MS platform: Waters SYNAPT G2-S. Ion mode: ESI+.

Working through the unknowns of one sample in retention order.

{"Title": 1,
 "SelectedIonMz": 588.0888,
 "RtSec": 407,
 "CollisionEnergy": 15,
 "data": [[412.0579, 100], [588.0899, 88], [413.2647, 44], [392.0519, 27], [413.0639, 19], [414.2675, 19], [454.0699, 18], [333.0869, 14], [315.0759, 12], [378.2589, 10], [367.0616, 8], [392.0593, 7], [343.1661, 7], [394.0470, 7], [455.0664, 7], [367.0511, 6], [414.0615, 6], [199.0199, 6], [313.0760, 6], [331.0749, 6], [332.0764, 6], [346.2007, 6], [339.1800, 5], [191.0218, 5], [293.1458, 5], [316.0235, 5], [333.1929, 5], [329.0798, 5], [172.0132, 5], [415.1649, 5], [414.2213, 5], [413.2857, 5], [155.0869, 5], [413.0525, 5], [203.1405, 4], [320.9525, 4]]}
Neutral losses: C6H8O6 to 412.0579. [M+H]+ of C23H20F3N3O10S; probably celecoxib glucuronide, NS(=O)(=O)c1ccc(-n2nc(C(F)(F)F)cc2-c2ccc(C(=O)OC3OC(C(=O)O)C(O)C(O)C3O)cc2)cc1 or a near isomer.
Ranked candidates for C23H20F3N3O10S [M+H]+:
celecoxib glucuronide, NS(=O)(=O)c1ccc(-n2nc(C(F)(F)F)cc2-c2ccc(C(=O)OC3OC(C(=O)O)C(O)C(O)C3O)cc2)cc1 (0.71)
other (0.29)

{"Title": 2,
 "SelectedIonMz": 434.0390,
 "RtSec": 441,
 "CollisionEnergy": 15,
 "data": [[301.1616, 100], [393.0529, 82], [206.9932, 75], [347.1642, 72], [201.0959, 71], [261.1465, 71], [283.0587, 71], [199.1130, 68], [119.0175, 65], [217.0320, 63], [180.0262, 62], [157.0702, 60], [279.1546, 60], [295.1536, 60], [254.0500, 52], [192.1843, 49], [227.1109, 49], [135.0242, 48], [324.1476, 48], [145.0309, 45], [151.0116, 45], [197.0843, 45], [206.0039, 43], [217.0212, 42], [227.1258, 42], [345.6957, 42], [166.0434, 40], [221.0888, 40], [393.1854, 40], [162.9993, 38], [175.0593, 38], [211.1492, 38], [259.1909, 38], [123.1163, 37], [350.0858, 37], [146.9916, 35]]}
Ion formula C17H12F3N3NaO4S+; adduct and structure open. This ion alone may not settle the call.

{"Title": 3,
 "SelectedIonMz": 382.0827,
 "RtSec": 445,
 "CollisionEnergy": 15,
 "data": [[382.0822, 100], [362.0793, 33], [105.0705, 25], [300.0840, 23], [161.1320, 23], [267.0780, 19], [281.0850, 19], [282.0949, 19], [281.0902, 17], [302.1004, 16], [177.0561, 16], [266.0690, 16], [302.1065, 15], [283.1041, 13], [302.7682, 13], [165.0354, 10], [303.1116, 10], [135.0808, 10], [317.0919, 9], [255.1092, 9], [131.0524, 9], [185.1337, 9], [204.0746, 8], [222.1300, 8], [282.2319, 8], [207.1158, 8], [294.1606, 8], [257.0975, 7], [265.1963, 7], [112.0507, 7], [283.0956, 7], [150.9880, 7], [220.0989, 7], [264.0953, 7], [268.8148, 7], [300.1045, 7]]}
Neutral losses: HF to 362.0793. Tentatively celecoxib, Cc1ccc(-c2cc(C(F)(F)F)nn2-c2ccc(S(N)(=O)=O)cc2)cc1 (C17H14F3N3O2S, [M+H]+). Likely class: Azoles.
Ranked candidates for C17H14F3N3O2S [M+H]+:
celecoxib, Cc1ccc(-c2cc(C(F)(F)F)nn2-c2ccc(S(N)(=O)=O)cc2)cc1 (0.61)
Cc1cccc(-c2cc(C(F)(F)F)nn2-c2ccc(S(N)(=O)=O)cc2)c1 (0.06)
other (0.33)

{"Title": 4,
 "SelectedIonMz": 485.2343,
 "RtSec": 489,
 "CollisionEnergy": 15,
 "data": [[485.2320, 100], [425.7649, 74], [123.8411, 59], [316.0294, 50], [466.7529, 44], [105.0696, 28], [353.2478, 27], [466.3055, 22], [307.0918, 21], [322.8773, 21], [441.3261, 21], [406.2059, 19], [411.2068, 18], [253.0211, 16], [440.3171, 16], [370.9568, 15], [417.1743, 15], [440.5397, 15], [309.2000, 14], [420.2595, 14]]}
Neutral losses: C5H8 to 417.1743, C6H8O6 to 309.2000. Formula: undetermined. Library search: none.

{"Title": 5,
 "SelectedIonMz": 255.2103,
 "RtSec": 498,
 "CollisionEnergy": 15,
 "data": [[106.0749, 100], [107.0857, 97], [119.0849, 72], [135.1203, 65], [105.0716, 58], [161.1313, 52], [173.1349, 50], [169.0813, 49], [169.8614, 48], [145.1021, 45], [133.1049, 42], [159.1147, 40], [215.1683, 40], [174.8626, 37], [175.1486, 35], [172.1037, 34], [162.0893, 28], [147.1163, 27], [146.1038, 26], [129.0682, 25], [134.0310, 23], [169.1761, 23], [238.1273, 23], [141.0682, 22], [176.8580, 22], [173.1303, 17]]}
Best ion formula, uncertain: C19H27+. This scan alone may not settle the call. Some main peaks are unassigned, so the spectrum may be mixed.

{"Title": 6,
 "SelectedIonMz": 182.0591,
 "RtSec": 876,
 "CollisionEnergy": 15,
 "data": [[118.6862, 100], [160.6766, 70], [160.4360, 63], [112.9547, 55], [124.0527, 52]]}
Best ion formula, uncertain: C7H13KNO2+. This ion alone may not settle the call. Some main peaks are unassigned, so the spectrum may be mixed. The spectrum may be mixed.
